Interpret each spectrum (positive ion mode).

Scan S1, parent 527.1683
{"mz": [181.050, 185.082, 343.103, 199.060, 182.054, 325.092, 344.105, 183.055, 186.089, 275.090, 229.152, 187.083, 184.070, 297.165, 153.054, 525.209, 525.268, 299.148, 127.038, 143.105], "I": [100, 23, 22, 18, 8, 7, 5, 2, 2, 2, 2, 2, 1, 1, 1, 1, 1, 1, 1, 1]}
Tentatively COc1cc(C(=O)OCC2OC(Oc3cc(OC)c(OC)c(OC)c3)C(O)C(O)C2O)cc(OC)c1O or a related isomer (C24H30O13, [M+H]+). Class: Tannins. tR 3.5 min.
Annotated peaks: 343.103 = C15H19O9+; 325.092 = C15H17O8+; 199.060 = C9H11O5+; 185.082 = C9H13O4+; 181.050 = C9H9O4+
Possible structures for C24H30O13 [M+H]+ (probability): COc1cc(C(=O)OCC2OC(Oc3cc(OC)c(OC)c(OC)c3)C(O)C(O)C2O)cc(OC)c1O: 12%; COc1cc(OC)c(OC2OC(COC(=O)c3cc(OC)c(O)c(OC)c3)C(O)C(O)C2O)c(OC)c1 (in silico): 4%; other: 84%

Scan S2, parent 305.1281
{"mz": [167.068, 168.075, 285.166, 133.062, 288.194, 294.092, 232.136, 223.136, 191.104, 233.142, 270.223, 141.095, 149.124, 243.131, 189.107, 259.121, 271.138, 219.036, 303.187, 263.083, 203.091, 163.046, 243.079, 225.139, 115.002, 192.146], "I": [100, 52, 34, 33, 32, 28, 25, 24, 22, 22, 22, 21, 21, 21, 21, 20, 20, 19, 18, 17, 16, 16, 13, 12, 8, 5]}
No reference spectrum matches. Formula: undetermined. Mass differences fit C3H6 to 263.083. Low-mass fragments fit 115.002 C4H3O4+. tR 3.5 min.

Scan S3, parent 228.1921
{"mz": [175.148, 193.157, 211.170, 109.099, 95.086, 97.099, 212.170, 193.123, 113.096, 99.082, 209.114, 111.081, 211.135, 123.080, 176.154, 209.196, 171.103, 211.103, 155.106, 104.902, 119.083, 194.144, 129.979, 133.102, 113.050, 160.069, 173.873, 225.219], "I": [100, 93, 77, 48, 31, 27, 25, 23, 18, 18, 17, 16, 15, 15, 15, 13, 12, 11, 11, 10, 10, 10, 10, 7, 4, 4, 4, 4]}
Best ion formula, uncertain: C13H26NO2+. tR 4.6 min.
Annotated peaks: 211.170 = C13H23O2+ (loss of NH3); 193.157 = C13H21O+ (loss of H2O + NH3); 175.148 = C13H19+ (loss of 2 H2O + NH3); 155.106 = C9H15O2+ (loss of C4H11N); 133.102 = C10H13+ (loss of C3H13NO2); 123.080 = C8H11O+; 113.096 = C7H13O+; 111.081 = C7H11O+; 99.082 = C6H11O+; 95.086 = C7H11+

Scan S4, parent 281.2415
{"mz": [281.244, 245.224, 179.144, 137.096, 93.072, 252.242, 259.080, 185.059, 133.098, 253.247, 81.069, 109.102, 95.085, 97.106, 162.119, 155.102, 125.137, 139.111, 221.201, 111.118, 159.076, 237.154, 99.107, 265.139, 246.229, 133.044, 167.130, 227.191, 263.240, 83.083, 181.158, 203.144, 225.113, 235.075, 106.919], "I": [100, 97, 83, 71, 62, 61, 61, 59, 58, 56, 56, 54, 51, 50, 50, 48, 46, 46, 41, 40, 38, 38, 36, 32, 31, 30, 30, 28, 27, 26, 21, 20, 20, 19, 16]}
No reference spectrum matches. Formula: undetermined. Mass differences fit 2 H2O to 245.224. tR 5.6 min.

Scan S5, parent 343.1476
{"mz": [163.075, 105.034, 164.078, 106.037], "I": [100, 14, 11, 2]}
[M+H]+ of C20H22O5; best candidate, uncertain: Di(propylene glycol) dibenzoate, CC(COCC(C)OC(=O)c1ccccc1)OC(=O)c1ccccc1. tR 6.1 min.
Annotated peaks: 163.075 = C10H11O2+; 105.034 = C7H5O+
Possible structures for C20H22O5 [M+H]+ (probability): Di(propylene glycol) dibenzoate, CC(COCC(C)OC(=O)c1ccccc1)OC(=O)c1ccccc1: 61%; 2-(2-benzoyloxypropoxy)propyl benzoate, CC(COC(=O)c1ccccc1)OCC(C)OC(=O)c1ccccc1: 11%; 3-(3-benzoyloxypropoxy)propyl benzoate, O=C(OCCCOCCCOC(=O)c1ccccc1)c1ccccc1: 10%; 2-(1-benzoyloxypropan-2-yloxy)propyl benzoate, CC(COC(=O)c1ccccc1)OC(C)COC(=O)c1ccccc1: 9%; other: 9%

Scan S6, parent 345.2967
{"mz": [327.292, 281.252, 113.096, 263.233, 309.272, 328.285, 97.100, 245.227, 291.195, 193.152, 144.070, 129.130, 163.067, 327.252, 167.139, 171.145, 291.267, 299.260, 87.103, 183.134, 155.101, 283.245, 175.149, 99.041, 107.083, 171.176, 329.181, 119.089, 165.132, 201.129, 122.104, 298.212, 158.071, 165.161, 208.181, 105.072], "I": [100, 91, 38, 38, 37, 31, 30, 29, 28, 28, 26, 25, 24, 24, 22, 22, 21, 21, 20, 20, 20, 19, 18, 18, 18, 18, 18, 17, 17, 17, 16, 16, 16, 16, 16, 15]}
The ion is C20H41O4+. Much of the strong signal is not assigned to this ion. tR 6.5 min.

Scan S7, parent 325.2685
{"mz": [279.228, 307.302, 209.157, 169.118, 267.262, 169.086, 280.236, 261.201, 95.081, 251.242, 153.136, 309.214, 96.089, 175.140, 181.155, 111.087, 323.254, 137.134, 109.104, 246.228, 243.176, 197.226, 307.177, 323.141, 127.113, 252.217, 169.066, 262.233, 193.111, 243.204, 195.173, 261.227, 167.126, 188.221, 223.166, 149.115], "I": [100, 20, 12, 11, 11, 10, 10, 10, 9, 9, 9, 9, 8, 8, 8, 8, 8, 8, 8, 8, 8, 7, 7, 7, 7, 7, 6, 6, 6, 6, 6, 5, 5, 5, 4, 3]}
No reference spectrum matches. Formula: undetermined. Mass differences fit C2H6O to 279.228. Low-mass fragments fit 137.134 C10H17+. tR 7.4 min.

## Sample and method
Source: Mus musculus
Instrument: maXis
Preparation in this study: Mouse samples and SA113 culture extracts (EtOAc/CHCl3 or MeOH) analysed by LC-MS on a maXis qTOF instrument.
Group: G4
Title: Staphylococcus aureus SA113 - Mice atopic dermatitis experiments
Repository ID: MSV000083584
